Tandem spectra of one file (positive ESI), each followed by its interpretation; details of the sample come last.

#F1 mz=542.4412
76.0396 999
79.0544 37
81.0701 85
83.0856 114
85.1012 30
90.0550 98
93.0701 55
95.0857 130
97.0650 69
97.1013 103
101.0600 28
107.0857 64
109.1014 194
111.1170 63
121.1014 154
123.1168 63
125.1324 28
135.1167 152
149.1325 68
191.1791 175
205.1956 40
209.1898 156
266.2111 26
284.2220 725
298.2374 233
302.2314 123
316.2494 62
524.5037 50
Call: Ion C31H60NO6+, likely [M+H]+ of C31H59NO6; structure open. Likely class: Carboxylic acids and derivatives. Estimated probability 0.90. It comes off at 12.3 min.
Peak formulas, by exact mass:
  76.0396: C2H6NO2+
  81.0701: C6H9+
  83.0856: C6H11+
  90.0550: C3H8NO2+
  93.0701: C7H9+
  95.0857: C7H11+
  97.0650: C6H9O+
  97.1013: C7H13+
  107.0857: C8H11+
  109.1014: C8H13+
  111.1170: C8H15+
  121.1014: C9H13+
  123.1168: C9H15+
  135.1167: C10H15+
  149.1325: C11H17+
  191.1791: C14H23+
  205.1956: C15H25+
  209.1898: C14H25O+
  284.2220: C16H30NO3+
  298.2374: C17H32NO3+
  316.2494: C17H34NO4+

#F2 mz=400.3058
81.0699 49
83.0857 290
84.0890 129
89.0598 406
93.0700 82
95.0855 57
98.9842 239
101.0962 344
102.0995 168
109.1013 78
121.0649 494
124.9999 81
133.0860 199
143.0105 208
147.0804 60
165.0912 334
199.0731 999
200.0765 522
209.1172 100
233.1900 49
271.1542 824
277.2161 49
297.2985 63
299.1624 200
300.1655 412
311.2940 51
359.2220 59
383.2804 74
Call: Ion C22H42NO5+, likely [M+NH4]+ of C22H38O5; structure open. Likely class: Benzene and substituted derivatives. Estimated probability 0.98. It comes off at 10.5 min.
Peak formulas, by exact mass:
  81.0699: C6H9+
  83.0857: C6H11+
  93.0700: C7H9+
  95.0855: C7H11+
  101.0962: C6H13O+
  109.1013: C8H13+
  121.0649: C8H9O+
  147.0804: C10H11O+
  165.0912: C10H13O2+
  209.1172: C12H17O3+
  271.1542: C14H23O5+
  311.2940: C20H39O2+ loss of C2H3NO3
  383.2804: C22H39O5+ loss of NH3
Possible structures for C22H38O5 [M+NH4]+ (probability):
  Triton X-45(n=4), CC(C)(C)CC(C)(C)c1ccc(OCCOCCOCCOCCO)cc1: 44%
  not listed: 56%

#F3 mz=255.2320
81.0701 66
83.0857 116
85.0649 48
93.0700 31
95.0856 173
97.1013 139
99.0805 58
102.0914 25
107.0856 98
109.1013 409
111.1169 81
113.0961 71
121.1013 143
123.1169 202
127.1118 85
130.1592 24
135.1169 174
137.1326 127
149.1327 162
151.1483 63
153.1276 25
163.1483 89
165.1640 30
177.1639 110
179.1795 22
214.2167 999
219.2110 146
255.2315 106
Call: The ion is C16H31O2+. Estimated probability 1.00. It comes off at 10.3 min.
Peak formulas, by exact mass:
  81.0701: C6H9+
  83.0857: C6H11+
  85.0649: C5H9O+
  95.0856: C7H11+
  97.1013: C7H13+
  99.0805: C6H11O+
  107.0856: C8H11+
  109.1013: C8H13+
  111.1169: C8H15+
  113.0961: C7H13O+
  121.1013: C9H13+
  123.1169: C9H15+
  127.1118: C8H15O+
  135.1169: C10H15+
  137.1326: C10H17+
  151.1483: C11H19+
  177.1639: C13H21+ loss of C3H10O2
  219.2110: C16H27+ loss of 2 H2O
  255.2315: C16H31O2+ (precursor)

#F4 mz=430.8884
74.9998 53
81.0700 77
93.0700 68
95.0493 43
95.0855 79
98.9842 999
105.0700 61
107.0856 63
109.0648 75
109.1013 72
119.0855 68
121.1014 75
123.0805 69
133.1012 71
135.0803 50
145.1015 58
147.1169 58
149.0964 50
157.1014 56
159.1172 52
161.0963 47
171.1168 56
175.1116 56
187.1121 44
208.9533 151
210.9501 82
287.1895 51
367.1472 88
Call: By mass alone: 171.1168 C13H15+, 159.1172 C12H15+, 157.1014 C12H13+, 147.1169 C11H15+, 145.1015 C11H13+, 133.1012 C10H13+, 123.0805 C8H11O+, 121.1014 C9H13+, 119.0855 C9H11+, 109.1013 C8H13+, 109.0648 C7H9O+, 107.0856 C8H11+, 105.0700 C8H9+, 95.0855 C7H11+, 93.0700 C7H9+, 81.0700 C6H9+. It comes off at 10.1 min.

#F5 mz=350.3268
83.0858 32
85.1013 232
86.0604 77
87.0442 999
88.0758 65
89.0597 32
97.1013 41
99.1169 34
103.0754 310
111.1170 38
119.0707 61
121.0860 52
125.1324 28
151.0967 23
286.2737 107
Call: Tentative composition C19H44NO4+. The call may need more than this one scan. Estimated probability 0.62. It comes off at 11.5 min.
Peak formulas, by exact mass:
  85.1013: C6H13+
  87.0442: C4H7O2+
  97.1013: C7H13+
  103.0754: C5H11O2+
  119.0707: C5H11O3+
  121.0860: C5H13O3+
  286.2737: C17H36NO2+ loss of C2H8O2
Possible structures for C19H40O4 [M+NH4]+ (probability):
  2-[2-(2-tridecoxyethoxy)ethoxy]ethanol, CCCCCCCCCCCCCOCCOCCOCCO: 32%
  not listed: 68%

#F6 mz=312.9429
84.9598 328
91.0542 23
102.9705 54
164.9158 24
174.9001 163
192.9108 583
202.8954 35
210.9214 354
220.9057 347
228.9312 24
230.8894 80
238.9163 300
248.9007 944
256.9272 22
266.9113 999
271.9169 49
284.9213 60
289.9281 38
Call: Likely inorganic or metal-containing ion. Estimated probability 0.80. It comes off at 13.7 min.

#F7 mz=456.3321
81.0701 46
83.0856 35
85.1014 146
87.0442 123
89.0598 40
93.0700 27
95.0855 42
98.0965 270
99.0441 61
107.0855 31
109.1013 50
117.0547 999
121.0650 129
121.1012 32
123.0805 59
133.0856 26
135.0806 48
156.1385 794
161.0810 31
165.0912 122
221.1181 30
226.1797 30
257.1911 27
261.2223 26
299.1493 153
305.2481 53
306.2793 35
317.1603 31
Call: The ion is C25H46NO6+. This scan alone may not settle the call. Estimated probability 0.96. It comes off at 11.1 min.
Peak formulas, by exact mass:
  81.0701: C6H9+
  85.1014: C6H13+
  87.0442: C4H7O2+
  95.0855: C7H11+
  99.0441: C5H7O2+
  109.1013: C8H13+
  117.0547: C5H9O3+
  121.0650: C8H9O+
  123.0805: C8H11O+
  135.0806: C9H11O+
  156.1385: C9H18NO+
  165.0912: C10H13O2+
  299.1493: C15H23O6+
  305.2481: C20H33O2+

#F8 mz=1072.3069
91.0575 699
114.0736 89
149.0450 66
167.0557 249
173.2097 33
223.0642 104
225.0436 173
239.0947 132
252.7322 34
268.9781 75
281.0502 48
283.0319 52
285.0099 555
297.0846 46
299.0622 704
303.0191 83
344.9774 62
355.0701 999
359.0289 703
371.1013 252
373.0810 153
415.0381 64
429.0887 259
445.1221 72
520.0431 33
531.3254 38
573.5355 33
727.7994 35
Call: Likely siloxane background ion. Estimated probability 0.95. It comes off at 12.1 min.

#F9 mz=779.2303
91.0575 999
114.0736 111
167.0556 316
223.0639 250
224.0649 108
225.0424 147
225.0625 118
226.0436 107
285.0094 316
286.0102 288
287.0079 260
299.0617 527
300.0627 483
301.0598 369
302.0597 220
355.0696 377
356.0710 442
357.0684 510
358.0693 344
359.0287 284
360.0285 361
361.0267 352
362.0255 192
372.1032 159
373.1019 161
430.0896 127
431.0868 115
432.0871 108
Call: Unknown. It comes off at 12.7 min.

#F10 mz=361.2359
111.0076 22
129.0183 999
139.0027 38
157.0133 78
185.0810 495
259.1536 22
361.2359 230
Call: By mass alone: 157.0133 C6H5O5+, 129.0183 C5H5O4+. Formula candidates: C20H34NaO4+, score 0.13. It comes off at 10.5 min.

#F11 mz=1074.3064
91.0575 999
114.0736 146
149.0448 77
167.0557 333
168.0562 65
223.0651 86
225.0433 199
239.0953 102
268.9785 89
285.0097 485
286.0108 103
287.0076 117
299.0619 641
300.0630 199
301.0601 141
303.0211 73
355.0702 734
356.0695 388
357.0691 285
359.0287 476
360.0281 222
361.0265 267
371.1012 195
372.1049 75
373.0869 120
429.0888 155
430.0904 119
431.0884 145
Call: Likely siloxane background ion. Estimated probability 0.95. It comes off at 12.0 min.

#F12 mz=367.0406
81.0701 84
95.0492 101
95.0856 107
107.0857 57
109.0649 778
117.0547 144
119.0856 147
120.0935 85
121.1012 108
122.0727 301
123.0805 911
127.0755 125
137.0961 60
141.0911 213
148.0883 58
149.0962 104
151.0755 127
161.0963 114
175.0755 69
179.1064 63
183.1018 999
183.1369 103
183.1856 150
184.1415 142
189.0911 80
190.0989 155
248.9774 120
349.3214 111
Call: By mass alone: 151.0755 C9H11O2+, 149.0962 C10H13O+, 141.0911 C8H13O2+, 137.0961 C9H13O+, 127.0755 C7H11O2+, 123.0805 C8H11O+, 121.1012 C9H13+, 119.0856 C9H11+, 117.0547 C5H9O3+, 109.0649 C7H9O+, 107.0857 C8H11+, 95.0856 C7H11+, 95.0492 C6H7O+, 81.0701 C6H9+. Formula candidates: C17H16ClO5S+, score 0.09. It comes off at 9.5 min.

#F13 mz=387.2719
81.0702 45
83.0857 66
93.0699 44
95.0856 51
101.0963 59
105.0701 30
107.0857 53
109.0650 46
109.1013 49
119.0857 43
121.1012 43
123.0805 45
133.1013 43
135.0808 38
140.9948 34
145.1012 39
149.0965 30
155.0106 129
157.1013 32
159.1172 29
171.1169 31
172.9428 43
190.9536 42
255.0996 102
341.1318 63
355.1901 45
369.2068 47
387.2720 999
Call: Ion C19H40NaO6+, likely [M+Na]+ of C19H40O6; structure open. This ion alone may not settle the call. Estimated probability 0.83. It comes off at 9.7 min.
Peak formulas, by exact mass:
  81.0702: C6H9+
  83.0857: C6H11+
  93.0699: C7H9+
  95.0856: C7H11+
  101.0963: C6H13O+
  105.0701: C8H9+
  107.0857: C8H11+
  109.0650: C7H9O+
  109.1013: C8H13+
  119.0857: C9H11+
  121.1012: C9H13+
  123.0805: C8H11O+
  133.1013: C10H13+
  135.0808: C9H11O+
  145.1012: C11H13+
  149.0965: C10H13O+
  157.1013: C12H13+
  159.1172: C12H15+
  171.1169: C13H15+
  387.2720: C19H40NaO6+ (precursor)

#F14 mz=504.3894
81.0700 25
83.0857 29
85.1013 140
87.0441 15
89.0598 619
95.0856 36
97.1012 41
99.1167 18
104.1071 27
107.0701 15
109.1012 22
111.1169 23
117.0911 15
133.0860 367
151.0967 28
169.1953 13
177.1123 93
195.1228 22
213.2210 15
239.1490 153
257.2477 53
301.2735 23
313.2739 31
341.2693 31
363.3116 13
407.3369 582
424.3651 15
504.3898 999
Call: Tentative composition C27H54NO7+. It comes off at 10.5 min.
Peak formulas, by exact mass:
  83.0857: C6H11+
  85.1013: C6H13+
  95.0856: C7H11+
  97.1012: C7H13+
  151.0967: C6H15O4+
  239.1490: C10H23O6+
  257.2477: C16H33O2+
  313.2739: C19H37O3+
  341.2693: C20H37O4+
  407.3369: C22H47O6+ loss of C5H7NO
  504.3898: C27H54NO7+ (precursor)

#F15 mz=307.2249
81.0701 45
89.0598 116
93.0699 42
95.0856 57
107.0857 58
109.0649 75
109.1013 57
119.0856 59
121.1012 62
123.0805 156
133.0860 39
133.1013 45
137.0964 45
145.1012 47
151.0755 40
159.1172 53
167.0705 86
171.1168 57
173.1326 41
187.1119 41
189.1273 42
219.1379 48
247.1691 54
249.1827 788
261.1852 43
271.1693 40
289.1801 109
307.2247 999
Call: Tentative composition C17H32NaO3+. This scan alone may not settle the call. Estimated probability 0.77. It comes off at 9.6 min.
Peak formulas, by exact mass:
  81.0701: C6H9+
  93.0699: C7H9+
  95.0856: C7H11+
  107.0857: C8H11+
  109.0649: C7H9O+
  109.1013: C8H13+
  119.0856: C9H11+
  121.1012: C9H13+
  123.0805: C8H11O+
  133.1013: C10H13+
  137.0964: C9H13O+
  145.1012: C11H13+
  159.1172: C12H15+
  249.1827: C14H26NaO2+ loss of C3H6O
  307.2247: C17H32NaO3+ (precursor)

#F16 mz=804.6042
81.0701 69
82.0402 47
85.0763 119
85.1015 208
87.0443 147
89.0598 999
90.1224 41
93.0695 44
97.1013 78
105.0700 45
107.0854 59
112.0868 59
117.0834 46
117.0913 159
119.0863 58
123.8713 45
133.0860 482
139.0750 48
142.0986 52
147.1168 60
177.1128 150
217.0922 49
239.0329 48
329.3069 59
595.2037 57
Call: Ion C40H86NO14+, likely [M+NH4]+ of C40H82O14; structure open. Likely class: Organooxygen compounds. Estimated probability 0.89. It comes off at 11.3 min.
Peak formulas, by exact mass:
  81.0701: C6H9+
  85.1015: C6H13+
  87.0443: C4H7O2+
  89.0598: C4H9O2+
  93.0695: C7H9+
  97.1013: C7H13+
  105.0700: C8H9+
  107.0854: C8H11+
  117.0913: C6H13O2+
  119.0863: C9H11+
  133.0860: C6H13O3+
  139.0750: C8H11O2+
  147.1168: C11H15+
  177.1128: C8H17O4+
Possible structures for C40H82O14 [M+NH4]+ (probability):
  CCCCCCCCCCCCCCOCCOCCOCCOCCOCCOCCOCCOCCOCCOCCOCCOCCOCCO: 49%
  not listed: 51%

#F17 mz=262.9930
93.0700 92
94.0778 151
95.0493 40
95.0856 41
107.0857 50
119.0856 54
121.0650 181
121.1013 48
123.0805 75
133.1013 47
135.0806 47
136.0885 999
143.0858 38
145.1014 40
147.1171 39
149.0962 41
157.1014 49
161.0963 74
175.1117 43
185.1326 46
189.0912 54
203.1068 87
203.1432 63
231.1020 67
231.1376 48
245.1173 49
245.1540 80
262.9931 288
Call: No annotation. It comes off at 9.4 min.

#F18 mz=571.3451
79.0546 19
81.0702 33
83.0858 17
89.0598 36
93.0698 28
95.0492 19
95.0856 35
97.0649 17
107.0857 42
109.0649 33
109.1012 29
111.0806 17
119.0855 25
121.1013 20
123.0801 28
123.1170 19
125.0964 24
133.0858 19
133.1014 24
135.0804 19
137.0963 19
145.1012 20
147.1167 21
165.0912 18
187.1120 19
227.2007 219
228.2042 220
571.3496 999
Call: By mass alone: 165.0912 C10H13O2+, 147.1167 C11H15+, 145.1012 C11H13+, 137.0963 C9H13O+, 135.0804 C9H11O+, 133.1014 C10H13+, 133.0858 C6H13O3+, 125.0964 C8H13O+, 123.1170 C9H15+, 123.0801 C8H11O+, 121.1013 C9H13+, 119.0855 C9H11+, 111.0806 C7H11O+, 109.1012 C8H13+, 109.0649 C7H9O+, 107.0857 C8H11+, 97.0649 C6H9O+, 95.0856 C7H11+, 95.0492 C6H7O+, 93.0698 C7H9+, 89.0598 C4H9O2+, 83.0858 C6H11+, 81.0702 C6H9+, 79.0546 C6H7+. Commonly read as 89.0598 (polyethylene glycol unit), though other structures fit. It comes off at 10.6 min.

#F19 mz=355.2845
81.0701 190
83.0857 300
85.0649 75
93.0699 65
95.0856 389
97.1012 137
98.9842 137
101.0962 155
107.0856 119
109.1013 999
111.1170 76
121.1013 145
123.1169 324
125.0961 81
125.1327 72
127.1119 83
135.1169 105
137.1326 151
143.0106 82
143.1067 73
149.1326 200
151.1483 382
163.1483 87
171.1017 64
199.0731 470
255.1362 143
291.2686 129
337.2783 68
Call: Ion C21H39O4+, likely [M+H]+ of C21H38O4; structure open. Estimated probability 0.80. It comes off at 10.4 min.
Peak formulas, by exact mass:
  81.0701: C6H9+
  83.0857: C6H11+
  85.0649: C5H9O+
  93.0699: C7H9+
  95.0856: C7H11+
  97.1012: C7H13+
  101.0962: C6H13O+
  107.0856: C8H11+
  109.1013: C8H13+
  111.1170: C8H15+
  121.1013: C9H13+
  123.1169: C9H15+
  125.0961: C8H13O+
  125.1327: C9H17+
  127.1119: C8H15O+
  135.1169: C10H15+
  137.1326: C10H17+
  143.1067: C8H15O2+
  149.1326: C11H17+
  151.1483: C11H19+
  163.1483: C12H19+
  171.1017: C9H15O3+
  291.2686: C20H35O+ loss of CH2O2 + H2O
Possible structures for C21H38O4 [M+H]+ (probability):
  CCC=CC(CC)CC(C)CC1(CC)CC(CC)C(CC(=O)O)OO1: 10%
  not listed: 90%

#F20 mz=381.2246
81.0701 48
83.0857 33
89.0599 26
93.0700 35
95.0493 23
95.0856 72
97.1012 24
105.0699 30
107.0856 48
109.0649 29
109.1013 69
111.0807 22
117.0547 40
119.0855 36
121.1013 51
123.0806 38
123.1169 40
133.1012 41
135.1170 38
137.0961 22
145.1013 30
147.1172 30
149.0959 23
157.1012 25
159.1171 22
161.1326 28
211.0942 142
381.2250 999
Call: Ion C19H34NaO6+, likely [M+Na]+ of C19H34O6; structure open. Likely class: Fatty Acyls. This ion alone may not settle the call. Estimated probability 0.88. It comes off at 10.8 min.
Peak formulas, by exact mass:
  81.0701: C6H9+
  83.0857: C6H11+
  89.0599: C4H9O2+
  93.0700: C7H9+
  95.0493: C6H7O+
  95.0856: C7H11+
  97.1012: C7H13+
  105.0699: C8H9+
  107.0856: C8H11+
  109.0649: C7H9O+
  109.1013: C8H13+
  111.0807: C7H11O+
  117.0547: C5H9O3+
  119.0855: C9H11+
  121.1013: C9H13+
  123.0806: C8H11O+
  123.1169: C9H15+
  133.1012: C10H13+
  135.1170: C10H15+
  137.0961: C9H13O+
  145.1013: C11H13+
  147.1172: C11H15+
  149.0959: C10H13O+
  157.1012: C12H13+
  159.1171: C12H15+
  161.1326: C12H17+
  211.0942: C9H16NaO4+
  381.2250: C19H34NaO6+ (precursor)

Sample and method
Source given for the study: environmental samples
MS platform: Q Exactive
Run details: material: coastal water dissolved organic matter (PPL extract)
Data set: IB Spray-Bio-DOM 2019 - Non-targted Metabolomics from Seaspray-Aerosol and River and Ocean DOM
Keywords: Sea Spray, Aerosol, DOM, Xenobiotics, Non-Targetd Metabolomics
